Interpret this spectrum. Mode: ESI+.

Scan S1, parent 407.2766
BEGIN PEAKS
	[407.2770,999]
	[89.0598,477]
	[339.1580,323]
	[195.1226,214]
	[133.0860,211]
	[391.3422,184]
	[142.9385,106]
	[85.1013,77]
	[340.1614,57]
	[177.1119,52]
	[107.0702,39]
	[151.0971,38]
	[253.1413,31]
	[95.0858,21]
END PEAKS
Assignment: By mass alone: 107.0702 C4H11O3+, 89.0598 C4H9O2+, 85.1013 C6H13+. Often a marker: 89.0598 (polyethylene glycol unit); isomers are possible. Formula: undetermined. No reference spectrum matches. tR 11.4 min.

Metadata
Source given for the study: environmental samples
Mass spectrometer: Q Exactive
Preparation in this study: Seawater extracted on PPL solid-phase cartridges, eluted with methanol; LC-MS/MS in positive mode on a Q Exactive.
Extract: PPL solid-phase extraction
Method: positive mode
Material: seawater dissolved organic matter
Project: Marine DOM Hawaii K-Bay Survey
MassIVE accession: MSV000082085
